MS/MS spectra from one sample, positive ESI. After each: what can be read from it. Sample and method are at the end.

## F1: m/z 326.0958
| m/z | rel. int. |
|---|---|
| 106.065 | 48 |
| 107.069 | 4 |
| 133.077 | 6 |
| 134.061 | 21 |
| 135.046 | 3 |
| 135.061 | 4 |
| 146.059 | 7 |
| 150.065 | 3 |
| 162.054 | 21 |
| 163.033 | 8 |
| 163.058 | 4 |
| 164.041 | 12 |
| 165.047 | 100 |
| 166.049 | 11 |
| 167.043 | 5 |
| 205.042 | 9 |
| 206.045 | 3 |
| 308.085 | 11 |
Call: Losses from the precursor: H2O to 308.085. Low-mass fragments fit 106.065 C7H8N+. Retention time: 4.1 min.

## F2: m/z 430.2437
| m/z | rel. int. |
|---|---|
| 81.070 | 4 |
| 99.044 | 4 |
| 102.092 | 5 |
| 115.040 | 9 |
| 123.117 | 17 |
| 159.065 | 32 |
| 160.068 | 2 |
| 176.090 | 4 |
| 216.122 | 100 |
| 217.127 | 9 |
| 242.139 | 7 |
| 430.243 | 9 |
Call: [M+H]+ of C21H35NO8, probably COC(=O)CCC(=O)OCCN1C(C)(C)CC(OC(=O)CCC(=O)OC)CC1(C)C. (p = 0.78). Retention time: 3.5 min.
Annotated peaks: 81.070 = C6H9+ | 102.092 = C5H12NO+ | 115.040 = C5H7O3+ | 123.117 = C9H15+ | 159.065 = C7H11O4+ | 216.122 = C10H18NO4+ | 242.139 = C12H20NO4+ | 430.243 = C21H36NO8+ precursor
Structure candidates for C21H35NO8 [M+H]+, most likely first: 78% COC(=O)CCC(=O)OCCN1C(C)(C)CC(OC(=O)CCC(=O)OC)CC1(C)C | 22% other

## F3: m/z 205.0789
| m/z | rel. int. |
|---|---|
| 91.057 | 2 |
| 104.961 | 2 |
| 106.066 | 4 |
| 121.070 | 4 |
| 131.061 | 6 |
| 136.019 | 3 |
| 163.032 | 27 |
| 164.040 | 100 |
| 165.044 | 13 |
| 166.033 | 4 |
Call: Ion C11H13N2S+, likely [M+H]+ of C11H12N2S; structure open. (p = 0.76). Retention time: 3.3 min.
Annotated peaks: 106.066 = C7H8N+ loss of C4H5NS | 131.061 = C8H7N2+ loss of C3H6S | 163.032 = C8H7N2S+ loss of C3H6 | 164.040 = C8H8N2S+•
Structure candidates for C11H12N2S [M+H]+, most likely first: 21% 1-methyl-2-prop-2-enylsulfanylbenzimidazole, C=CCSc1nc2ccccc2n1C | 79% other

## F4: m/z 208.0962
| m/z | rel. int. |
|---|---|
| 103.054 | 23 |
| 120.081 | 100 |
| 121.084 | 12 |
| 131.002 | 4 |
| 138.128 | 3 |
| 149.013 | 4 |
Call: [M+H]+ of C11H13NO3, probably N-acetylphenylalanine, CC(=O)NC(Cc1ccccc1)C(=O)O. Likely class: Carboxylic acids and derivatives. (p = 0.90). Retention time: 3.1 min.
Annotated peaks: 103.054 = C8H7+ | 120.081 = C8H10N+ phenylalanine immonium
Structure candidates for C11H13NO3 [M+H]+, most likely first: 90% N-acetylphenylalanine, CC(=O)NC(Cc1ccccc1)C(=O)O | 10% other

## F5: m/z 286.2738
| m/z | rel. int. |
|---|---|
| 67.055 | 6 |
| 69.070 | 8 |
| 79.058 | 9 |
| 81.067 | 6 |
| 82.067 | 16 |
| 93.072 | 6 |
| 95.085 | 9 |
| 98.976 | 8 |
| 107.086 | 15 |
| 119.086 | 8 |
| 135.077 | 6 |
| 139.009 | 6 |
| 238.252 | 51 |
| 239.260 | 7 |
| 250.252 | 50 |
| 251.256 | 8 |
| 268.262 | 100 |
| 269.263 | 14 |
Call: Composition C17H36NO2+; not identified further. A better scan would help confirm this. Retention time: 5.8 min.

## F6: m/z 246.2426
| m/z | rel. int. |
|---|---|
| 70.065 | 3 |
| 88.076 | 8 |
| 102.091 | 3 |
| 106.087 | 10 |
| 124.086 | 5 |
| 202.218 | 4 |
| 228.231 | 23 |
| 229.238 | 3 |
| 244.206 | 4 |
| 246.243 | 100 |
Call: Composition C14H32NO2+; not identified further. A better scan would help confirm this. Retention time: 4.6 min.

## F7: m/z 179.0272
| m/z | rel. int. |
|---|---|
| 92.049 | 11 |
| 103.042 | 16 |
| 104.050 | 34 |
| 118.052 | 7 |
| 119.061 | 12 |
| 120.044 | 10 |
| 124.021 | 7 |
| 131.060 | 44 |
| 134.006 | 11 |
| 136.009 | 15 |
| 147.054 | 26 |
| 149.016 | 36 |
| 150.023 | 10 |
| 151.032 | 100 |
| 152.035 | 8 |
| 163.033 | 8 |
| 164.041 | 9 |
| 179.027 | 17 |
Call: Ion formula probably C8H7N2OS+. (p = 0.59). Retention time: 2.7 min.
Annotated peaks: 92.049 = C6H6N+ loss of C2HNOS | 103.042 = C7H5N+• | 104.050 = C7H6N+ loss of CHNOS | 119.061 = C7H7N2+ loss of COS | 120.044 = C7H6NO+ loss of CHNS | 124.021 = C6H6NS+ loss of C2HNO | 131.060 = C8H7N2+ loss of OS | 134.006 = C7H4NS+ loss of CH3NO | 136.009 = C6H4N2S+• | 147.054 = C8H7N2O+ loss of S | 149.016 = C7H5N2S+ loss of CH2O | 151.032 = C7H7N2S+ loss of CO | 179.027 = C8H7N2OS+ precursor

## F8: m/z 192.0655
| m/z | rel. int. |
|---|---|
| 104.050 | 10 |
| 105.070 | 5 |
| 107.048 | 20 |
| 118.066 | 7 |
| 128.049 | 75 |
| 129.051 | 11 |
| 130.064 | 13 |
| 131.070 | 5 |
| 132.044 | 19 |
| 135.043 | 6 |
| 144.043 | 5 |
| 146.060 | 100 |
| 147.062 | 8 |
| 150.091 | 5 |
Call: Ion C10H10NO3+, likely [M+H]+ of C10H9NO3; structure open. A better scan would help confirm this. (p = 0.93). Retention time: 2.7 min.
Annotated peaks: 104.050 = C7H6N+ loss of C3H4O3 | 105.070 = C8H9+ loss of C2HNO3 | 118.066 = C8H8N+ loss of C2H2O3 | 128.049 = C9H6N+ loss of CH2O2 + H2O | 132.044 = C8H6NO+ loss of C2H4O2 | 135.043 = C8H7O2+ loss of C2H3NO | 146.060 = C9H8NO+ loss of CH2O2
Structure candidates for C10H9NO3 [M+H]+, most likely first: 20% (2-oxo-2,3-dihydro-1H-indol-3-yl)acetic acid, O=C(O)CC1C(O)=Nc2ccccc21 | 6% 3-oxo-2,4-dihydro-1H-quinoline-2-carboxylic acid, O=C(O)C1Nc2ccccc2CC1=O | 3% 2-oxo-1,2,3,4-tetrahydroquinoline-4-carboxylic acid, O=C(O)C1CC(O)=Nc2ccccc21 | 3% 5-hydroxyindole-3-acetic acid, O=C(O)Cc1c[nH]c2ccc(O)cc12 | 68% other

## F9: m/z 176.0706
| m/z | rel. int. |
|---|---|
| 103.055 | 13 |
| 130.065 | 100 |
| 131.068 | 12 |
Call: [M+H]+ of C10H9NO2, probably Indole-3-acetic acid, O=C(O)Cc1c[nH]c2ccccc12. (p = 0.71). Retention time: 3.5 min.
Annotated peaks: 103.055 = C8H7+ loss of C2H3NO2 | 130.065 = C9H8N+ indolylmethyl (quinolinium)
Structure candidates for C10H9NO2 [M+H]+, most likely first: 71% Indole-3-acetic acid, O=C(O)Cc1c[nH]c2ccccc12 | 29% other

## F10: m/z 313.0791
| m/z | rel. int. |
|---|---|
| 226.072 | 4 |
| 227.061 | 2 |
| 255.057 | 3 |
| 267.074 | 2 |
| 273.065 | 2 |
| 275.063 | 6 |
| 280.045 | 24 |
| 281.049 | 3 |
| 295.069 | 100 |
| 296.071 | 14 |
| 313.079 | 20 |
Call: [M+H]+ of C14H11F3N2O3, probably 5-Hydroxyflunixin, Cc1c(Nc2ncc(O)cc2C(=O)O)cccc1C(F)(F)F. Likely class: Benzene and substituted derivatives. (p = 0.90). Retention time: 4.7 min.
Annotated peaks: 280.045 = C13H7F3N2O2+• | 295.069 = C14H10F3N2O2+ loss of H2O | 313.079 = C14H12F3N2O3+ precursor
Structure candidates for C14H11F3N2O3 [M+H]+, most likely first: 90% 5-Hydroxyflunixin, Cc1c(Nc2ncc(O)cc2C(=O)O)cccc1C(F)(F)F | 10% other

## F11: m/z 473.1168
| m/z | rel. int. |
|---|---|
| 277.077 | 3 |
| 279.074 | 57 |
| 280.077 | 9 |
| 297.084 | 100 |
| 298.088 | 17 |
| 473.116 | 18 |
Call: Ion C20H20F3N2O8+, likely [M+H]+ of C20H19F3N2O8; structure open. (p = 0.73). Retention time: 4.6 min.
Annotated peaks: 297.084 = C14H12F3N2O2+ | 473.116 = C20H20F3N2O8+ precursor

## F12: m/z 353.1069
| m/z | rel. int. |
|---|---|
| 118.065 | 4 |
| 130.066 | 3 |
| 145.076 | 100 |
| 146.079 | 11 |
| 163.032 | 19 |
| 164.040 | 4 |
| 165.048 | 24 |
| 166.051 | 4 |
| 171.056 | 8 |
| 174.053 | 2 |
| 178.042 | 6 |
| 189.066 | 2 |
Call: Ion formula probably C18H17N4O2S+. (p = 0.73). Retention time: 4.0 min.
Annotated peaks: 145.076 = C9H9N2+ | 163.032 = C8H7N2S+ | 165.048 = C8H9N2S+ | 171.056 = C10H7N2O+

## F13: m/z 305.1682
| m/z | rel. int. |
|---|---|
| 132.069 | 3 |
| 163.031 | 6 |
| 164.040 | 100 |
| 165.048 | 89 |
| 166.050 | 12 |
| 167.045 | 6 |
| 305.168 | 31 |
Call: Formula candidates: C17H25N2OS+, score 0.35. Retention time: 5.9 min.

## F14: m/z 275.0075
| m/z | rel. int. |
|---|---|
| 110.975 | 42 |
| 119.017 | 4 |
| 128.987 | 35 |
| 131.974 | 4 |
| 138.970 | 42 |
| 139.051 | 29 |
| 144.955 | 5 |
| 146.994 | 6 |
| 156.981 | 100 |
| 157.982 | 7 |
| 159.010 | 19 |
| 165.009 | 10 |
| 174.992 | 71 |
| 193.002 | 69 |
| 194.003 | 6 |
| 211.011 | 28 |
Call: Reads as metal adduct ion. (p = 0.84). Retention time: 0.3 min.

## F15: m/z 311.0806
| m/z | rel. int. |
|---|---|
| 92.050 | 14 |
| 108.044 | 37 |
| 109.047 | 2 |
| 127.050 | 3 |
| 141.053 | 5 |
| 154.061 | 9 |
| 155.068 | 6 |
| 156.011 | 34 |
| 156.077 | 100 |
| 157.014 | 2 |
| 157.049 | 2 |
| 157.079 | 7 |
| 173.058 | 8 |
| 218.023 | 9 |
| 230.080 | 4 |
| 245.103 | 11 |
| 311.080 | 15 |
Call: [M+H]+ of C12H14N4O4S, probably Sulfadimethoxine, COc1cc(NS(=O)(=O)c2ccc(N)cc2)nc(OC)n1. Likely class: Benzene and substituted derivatives. (p = 0.79). Retention time: 3.9 min.
Annotated peaks: 92.050 = C6H6N+ | 108.044 = C6H6NO+ | 154.061 = C6H8N3O2+ | 156.011 = C6H6NO2S+ | 156.077 = C6H10N3O2+ | 218.023 = C6H8N3O4S+ loss of C6H7N | 245.103 = C12H13N4O2+ loss of H2O2S | 311.080 = C12H15N4O4S+ precursor
Structure candidates for C12H14N4O4S [M+H]+, most likely first: 79% Sulfadimethoxine, COc1cc(NS(=O)(=O)c2ccc(N)cc2)nc(OC)n1 | 9% sulphamoprine, COc1cc(OC)nc(NS(=O)(=O)c2ccc(N)cc2)n1 | 5% Sulfadoxine, COc1ncnc(NS(=O)(=O)c2ccc(N)cc2)c1OC | 7% other

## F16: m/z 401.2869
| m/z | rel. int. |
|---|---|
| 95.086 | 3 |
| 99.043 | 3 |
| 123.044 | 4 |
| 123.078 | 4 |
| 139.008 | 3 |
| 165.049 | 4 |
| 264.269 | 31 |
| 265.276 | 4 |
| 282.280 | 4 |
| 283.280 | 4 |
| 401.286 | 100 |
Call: Low-mass fragments fit 123.044 C7H7O2+, 95.086 C7H11+. Retention time: 6.3 min.

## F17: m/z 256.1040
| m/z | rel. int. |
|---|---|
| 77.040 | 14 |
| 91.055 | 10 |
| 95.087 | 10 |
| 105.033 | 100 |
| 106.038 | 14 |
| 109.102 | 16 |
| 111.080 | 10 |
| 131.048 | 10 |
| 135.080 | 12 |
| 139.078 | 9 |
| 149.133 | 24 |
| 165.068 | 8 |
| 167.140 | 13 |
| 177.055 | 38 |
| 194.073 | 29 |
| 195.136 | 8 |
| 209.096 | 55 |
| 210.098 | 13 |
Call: [M+H]+ of C16H14O3; best candidate, uncertain: Ketoprofen, CC(C(=O)O)c1cccc(C(=O)c2ccccc2)c1. What was isolated is the M+1 isotope of that ion. (p = 0.69). Retention time: 5.0 min.

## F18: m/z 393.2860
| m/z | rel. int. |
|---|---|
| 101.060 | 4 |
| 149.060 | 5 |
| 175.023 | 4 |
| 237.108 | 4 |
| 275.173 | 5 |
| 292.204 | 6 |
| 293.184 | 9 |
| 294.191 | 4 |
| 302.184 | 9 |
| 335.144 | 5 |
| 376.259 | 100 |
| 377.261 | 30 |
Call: [M+NH4]+ of C21H33N3O3; best candidate, uncertain: CC(C)(C)C(=O)Nc1cc(NC(=O)C(C)(C)C)cc(NC(=O)C(C)(C)C)c1. (p = 0.65). Retention time: 5.6 min.
Annotated peaks: 101.060 = C5H9O2+ | 149.060 = C9H9O2+ | 376.259 = C21H34N3O3+ loss of NH3
Structure candidates for C21H33N3O3 [M+NH4]+, most likely first: 65% CC(C)(C)C(=O)Nc1cc(NC(=O)C(C)(C)C)cc(NC(=O)C(C)(C)C)c1 | 5% N-[3,5-bis(2-methylbutanoylamino)phenyl]-2-methylbutanamide, CCC(C)C(=O)Nc1cc(NC(=O)C(C)CC)cc(NC(=O)C(C)CC)c1 | 30% other

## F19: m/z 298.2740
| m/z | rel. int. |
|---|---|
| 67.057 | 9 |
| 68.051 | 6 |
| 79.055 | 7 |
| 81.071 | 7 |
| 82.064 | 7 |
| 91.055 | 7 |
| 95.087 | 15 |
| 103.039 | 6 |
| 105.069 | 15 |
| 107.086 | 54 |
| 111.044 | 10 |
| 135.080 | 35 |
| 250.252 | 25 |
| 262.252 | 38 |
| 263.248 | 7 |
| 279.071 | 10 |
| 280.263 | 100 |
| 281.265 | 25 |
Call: A weak lead: SPB 18:2;O2, C18H35NO2, [M+H]+. (p = 0.68). Retention time: 5.7 min.
Annotated peaks: 79.055 = C6H7+ | 81.071 = C6H9+ | 82.064 = C5H8N+ | 95.087 = C7H11+ | 105.069 = C8H9+ | 107.086 = C8H11+ | 111.044 = C6H7O2+ | 135.080 = C9H11O+ | 280.263 = C18H34NO+ loss of H2O

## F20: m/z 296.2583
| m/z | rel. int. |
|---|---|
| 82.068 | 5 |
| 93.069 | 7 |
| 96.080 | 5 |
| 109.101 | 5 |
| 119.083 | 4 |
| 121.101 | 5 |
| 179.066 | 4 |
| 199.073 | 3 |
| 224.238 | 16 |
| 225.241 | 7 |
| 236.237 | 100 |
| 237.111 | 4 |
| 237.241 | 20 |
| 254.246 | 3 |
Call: Probably Cer 18:1;O2, C18H35NO3, as [M+H-H2O]+. (p = 0.85). Retention time: 6.3 min.
Annotated peaks: 96.080 = C6H10N+ | 109.101 = C8H13+ | 121.101 = C9H13+ | 224.238 = C15H30N+ loss of C3H4O2 | 236.237 = C16H30N+ loss of C2H4O2

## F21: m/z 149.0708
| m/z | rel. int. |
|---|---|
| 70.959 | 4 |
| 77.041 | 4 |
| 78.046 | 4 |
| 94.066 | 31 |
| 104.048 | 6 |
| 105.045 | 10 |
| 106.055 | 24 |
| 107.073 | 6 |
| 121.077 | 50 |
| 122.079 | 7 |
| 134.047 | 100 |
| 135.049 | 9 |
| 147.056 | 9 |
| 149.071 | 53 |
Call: Ion formula probably C8H9N2O+. The call may need more than this one scan. (p = 0.76). Retention time: 3.1 min.
Annotated peaks: 94.066 = C6H8N+ loss of C2HNO | 105.045 = C6H5N2+ loss of C2H4O | 121.077 = C7H9N2+ loss of CO | 134.047 = C7H6N2O+• | 149.071 = C8H9N2O+ precursor
Structure candidates for C8H8N2O [M+H]+, most likely first: 36% 5-methyl-1,3-dihydrobenzimidazol-2-one, Cc1ccc2[nH]c(=O)[nH]c2c1 | 7% 4-methyl-1,3-dihydrobenzimidazol-2-one, Cc1cccc2[nH]c(=O)[nH]c12 | 57% other

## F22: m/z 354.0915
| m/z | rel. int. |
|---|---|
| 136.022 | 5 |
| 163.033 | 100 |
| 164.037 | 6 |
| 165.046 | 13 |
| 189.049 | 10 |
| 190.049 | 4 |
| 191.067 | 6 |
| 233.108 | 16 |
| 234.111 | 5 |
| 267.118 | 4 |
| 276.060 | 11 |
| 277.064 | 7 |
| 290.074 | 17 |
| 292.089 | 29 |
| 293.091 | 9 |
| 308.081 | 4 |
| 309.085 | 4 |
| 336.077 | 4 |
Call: Ion formula probably C18H16N3O3S+. (p = 0.77). Retention time: 4.4 min.
Annotated peaks: 136.022 = C7H6NS+ | 163.033 = C8H7N2S+ | 189.049 = C10H9N2S+ | 233.108 = C16H13N2+ | 276.060 = C16H10N3S+ loss of C2H6O3 | 277.064 = C13H13N2O3S+ loss of C5H3N | 290.074 = C17H12N3S+ loss of CH2O2 + H2O

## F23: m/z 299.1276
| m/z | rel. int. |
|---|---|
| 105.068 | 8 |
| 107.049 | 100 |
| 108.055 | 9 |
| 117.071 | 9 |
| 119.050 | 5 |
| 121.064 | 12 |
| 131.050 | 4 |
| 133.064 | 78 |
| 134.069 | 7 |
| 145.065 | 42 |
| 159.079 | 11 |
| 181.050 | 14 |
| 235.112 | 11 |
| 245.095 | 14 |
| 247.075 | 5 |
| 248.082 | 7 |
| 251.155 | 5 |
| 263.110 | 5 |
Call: [M+H]+ of C18H18O4, probably Enterolactone, O=C1OCC(Cc2cccc(O)c2)C1Cc1cccc(O)c1. Likely class: Furanoid lignans. (p = 0.87). Retention time: 4.5 min.
Annotated peaks: 107.049 = C7H7O+ | 117.071 = C9H9+ | 121.064 = C8H9O+ | 131.050 = C9H7O+ | 133.064 = C9H9O+ | 145.065 = C10H9O+ | 181.050 = C9H9O4+ | 235.112 = C17H15O+ loss of CH2O2 + H2O | 247.075 = C17H11O2+ loss of CH8O2
Structure candidates for C18H18O4 [M+H]+, most likely first: 87% Enterolactone, O=C1OCC(Cc2cccc(O)c2)C1Cc1cccc(O)c1 | 13% other

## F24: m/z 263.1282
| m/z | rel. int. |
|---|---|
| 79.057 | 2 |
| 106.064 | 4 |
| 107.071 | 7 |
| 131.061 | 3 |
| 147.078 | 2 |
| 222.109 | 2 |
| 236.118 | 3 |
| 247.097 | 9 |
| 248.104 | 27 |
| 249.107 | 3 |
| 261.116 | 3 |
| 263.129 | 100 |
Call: Ion formula probably C15H19O4+. A better scan would help confirm this. (p = 0.80). Retention time: 5.2 min.
Annotated peaks: 107.071 = C4H11O3+ | 247.097 = C14H15O4+ loss of CH4 | 248.104 = C14H16O4+• | 263.129 = C15H19O4+ precursor

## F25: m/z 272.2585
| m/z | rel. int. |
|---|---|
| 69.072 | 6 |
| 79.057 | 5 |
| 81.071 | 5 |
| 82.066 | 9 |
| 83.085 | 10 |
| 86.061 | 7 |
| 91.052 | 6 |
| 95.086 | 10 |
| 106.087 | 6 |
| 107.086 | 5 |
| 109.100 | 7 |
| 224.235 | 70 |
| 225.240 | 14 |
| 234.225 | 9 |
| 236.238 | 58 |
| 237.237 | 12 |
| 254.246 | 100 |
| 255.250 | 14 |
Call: Composition C16H34NO2+; not identified further. A better scan would help confirm this. Retention time: 5.5 min.

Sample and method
Organism: Diceros bicornis
Instrument: maXis
Preparation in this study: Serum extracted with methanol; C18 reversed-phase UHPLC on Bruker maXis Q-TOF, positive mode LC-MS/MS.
Sample: material: serum; extract: methanol; treatment: digested
Dataset: SD Zoo - Rhino serum - 2020
Keywords: Rhino, serum metabolome
Accession: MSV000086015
